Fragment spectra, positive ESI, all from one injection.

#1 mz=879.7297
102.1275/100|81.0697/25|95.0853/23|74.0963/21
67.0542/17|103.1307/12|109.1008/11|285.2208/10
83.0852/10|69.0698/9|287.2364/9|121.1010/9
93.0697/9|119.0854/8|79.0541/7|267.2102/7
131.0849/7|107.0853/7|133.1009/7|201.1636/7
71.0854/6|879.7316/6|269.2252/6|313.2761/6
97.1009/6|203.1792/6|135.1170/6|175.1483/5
Tentative composition C55H98NaO6+. What was isolated is the M+2 isotope of that ion. Collision energy 27.5.

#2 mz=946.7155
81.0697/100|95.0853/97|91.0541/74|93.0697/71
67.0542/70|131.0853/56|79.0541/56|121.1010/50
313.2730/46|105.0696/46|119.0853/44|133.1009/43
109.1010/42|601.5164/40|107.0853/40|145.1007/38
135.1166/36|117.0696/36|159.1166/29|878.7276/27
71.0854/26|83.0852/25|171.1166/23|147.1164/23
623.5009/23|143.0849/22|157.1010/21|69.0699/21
Fragments with one fitting formula: 171.1166 C13H15+, 159.1166 C12H15+, 157.1010 C12H13+, 147.1164 C11H15+, 145.1007 C11H13+, 143.0849 C11H11+, 135.1166 C10H15+, 133.1009 C10H13+, 131.0853 C10H11+, 121.1010 C9H13+, 119.0853 C9H11+, 117.0696 C9H9+, 109.1010 C8H13+, 107.0853 C8H11+, 105.0696 C8H9+, 95.0853 C7H11+, 93.0697 C7H9+, 91.0541 C7H7+, 83.0852 C6H11+, 81.0697 C6H9+, 79.0541 C6H7+, 71.0854 C5H11+, 69.0699 C5H9+, 67.0542 C5H7+. Formula: undetermined. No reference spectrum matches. Collision energy 27.5.

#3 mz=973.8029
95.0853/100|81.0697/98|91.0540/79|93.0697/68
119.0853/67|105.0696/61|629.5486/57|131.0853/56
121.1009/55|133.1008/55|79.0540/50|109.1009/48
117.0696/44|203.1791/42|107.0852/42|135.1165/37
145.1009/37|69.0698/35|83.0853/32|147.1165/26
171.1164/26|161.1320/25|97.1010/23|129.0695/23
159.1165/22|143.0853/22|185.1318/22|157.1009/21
Tentative composition C63H106NO6+. Collision energy 27.5.

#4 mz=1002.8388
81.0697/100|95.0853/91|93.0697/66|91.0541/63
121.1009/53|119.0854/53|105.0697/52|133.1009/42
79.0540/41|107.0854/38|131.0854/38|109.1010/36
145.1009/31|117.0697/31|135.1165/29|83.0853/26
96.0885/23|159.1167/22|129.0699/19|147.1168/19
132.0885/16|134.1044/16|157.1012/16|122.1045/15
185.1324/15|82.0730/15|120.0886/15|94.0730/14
Tentative composition C65H110NO6+. Collision energy 27.5.

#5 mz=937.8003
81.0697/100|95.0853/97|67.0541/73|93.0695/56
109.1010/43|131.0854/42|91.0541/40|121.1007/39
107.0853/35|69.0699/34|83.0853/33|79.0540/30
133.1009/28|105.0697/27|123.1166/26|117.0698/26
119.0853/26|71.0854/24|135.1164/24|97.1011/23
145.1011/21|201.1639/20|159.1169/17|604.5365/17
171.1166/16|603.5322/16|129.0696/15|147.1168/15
Tentative composition C60H106NO6+. Collision energy 27.5.

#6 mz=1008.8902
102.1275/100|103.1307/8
Tentative composition C65H118NO6+. A better scan would help confirm this. (p = 0.67). Collision energy 27.5.

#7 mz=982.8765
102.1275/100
Tentative composition C63H116NO6+. (p = 0.82). Collision energy 27.5.

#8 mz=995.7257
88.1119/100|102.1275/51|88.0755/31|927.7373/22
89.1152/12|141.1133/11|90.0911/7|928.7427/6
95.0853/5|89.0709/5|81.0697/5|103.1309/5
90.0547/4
Fragments with one fitting formula: 141.1133 C6H13N4+, 102.1275 C6H16N+, 95.0853 C7H11+, 90.0911 C4H12NO+, 89.0709 C3H9N2O+, 88.1119 C5H14N+, 88.0755 C4H10NO+, 81.0697 C6H9+. Formula: undetermined. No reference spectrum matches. Collision energy 27.5.

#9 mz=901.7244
95.0853/100 <C7H11+>|81.0697/99 <C6H9+>|579.5245/80|67.0543/75 <C5H7+>
580.5292/56|83.0854/48 <C6H11+>|91.0541/48 <C7H7+>|121.1009/46 <C9H13+>
109.1010/45 <C8H13+>|578.5191/43|93.0698/42 <C7H9+>|119.0854/41 <C9H11+>
96.0887/39|69.0699/38 <C5H9+>|71.0855/38 <C5H11+>|203.1792/37 <C15H23+>
105.0697/36 <C8H9+>|79.0541/35 <C6H7+>|133.1009/35 <C10H13+>|204.1827/34
82.0730/28|97.1009/27 <C7H13+>|85.1010/26 <C6H13+>|135.1165/25 <C10H15+>
131.0852/24 <C10H11+>|314.2766/24|270.2288/24|117.0697/23 <C9H9+>
Tentative composition C57H98NaO6+. Collision energy 27.5.

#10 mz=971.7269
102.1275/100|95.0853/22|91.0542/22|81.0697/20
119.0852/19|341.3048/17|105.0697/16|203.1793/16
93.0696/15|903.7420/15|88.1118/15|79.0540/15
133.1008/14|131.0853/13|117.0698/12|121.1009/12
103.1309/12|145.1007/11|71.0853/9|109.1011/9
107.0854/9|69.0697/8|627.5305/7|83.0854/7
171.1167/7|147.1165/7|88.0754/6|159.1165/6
Fragments with one fitting formula: 171.1167 C13H15+, 159.1165 C12H15+, 147.1165 C11H15+, 145.1007 C11H13+, 133.1008 C10H13+, 131.0853 C10H11+, 121.1009 C9H13+, 119.0852 C9H11+, 117.0698 C9H9+, 109.1011 C8H13+, 107.0854 C8H11+, 105.0697 C8H9+, 102.1275 C6H16N+, 95.0853 C7H11+, 93.0696 C7H9+, 91.0542 C7H7+, 88.1118 C5H14N+, 88.0754 C4H10NO+, 83.0854 C6H11+, 81.0697 C6H9+, 79.0540 C6H7+, 71.0853 C5H11+, 69.0697 C5H9+. Formula: undetermined. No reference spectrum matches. Collision energy 27.5.

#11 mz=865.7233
95.0853/100 <C7H11+>|81.0697/91 <C6H9+>|67.0542/78 <C5H7+>|865.7227/54 <C54H98NaO6+ precursor>
109.1009/43 <C8H13+>|69.0698/39 <C5H9+>|83.0853/34 <C6H11+>|97.1010/31 <C7H13+>
74.0964/30|79.0541/28 <C6H7+>|102.1275/27|71.0855/26 <C5H11+>
Likely formula C54H98O6 ([M+Na]+, ion C54H98NaO6+). (p = 0.88). Collision energy 27.5.

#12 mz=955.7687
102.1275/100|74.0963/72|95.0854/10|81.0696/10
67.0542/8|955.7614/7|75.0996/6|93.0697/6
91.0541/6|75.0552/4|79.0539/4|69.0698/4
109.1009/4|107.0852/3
Tentative composition C61H104NaO6+. Much of the strong signal is not assigned to this ion. Collision energy 27.5.

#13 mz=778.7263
71.0855/100 <C5H11+>|57.0701/87 <C4H9+>|481.4604/83 <C31H61O3+>|85.1010/68 <C6H13+>
116.1431/35|57.0337/34 <C3H5O+>|561.5238/26 <C37H69O3+>|95.0854/17 <C7H11+>
519.4401/15|81.0697/14 <C6H9+>|482.4642/13|67.0542/10 <C5H7+>
109.1010/10 <C8H13+>|83.0853/10 <C6H11+>|69.0697/10 <C5H9+>|97.1011/8 <C7H13+>
99.1166/8 <C7H15+>|562.5237/7
Tentative composition C49H96NO5+. (p = 0.52). Collision energy 27.5.

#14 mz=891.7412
74.0962/100|81.0697/62 <C6H9+>|95.0853/56 <C7H11+>|67.0543/44 <C5H7+>
69.0698/34 <C5H9+>|109.1010/32 <C8H13+>|578.5229/31|83.0854/29 <C6H11+>
264.2673/24|102.1275/21|93.0695/20 <C7H9+>|97.1008/20 <C7H13+>
121.1010/17 <C9H13+>|577.5125/17|79.0540/17 <C6H7+>
The ion is C56H100NaO6+. (p = 0.97). Collision energy 27.5.

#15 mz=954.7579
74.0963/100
Tentative composition C61H102NaO6+. What was isolated is the M+1 isotope of that ion. Collision energy 27.5.
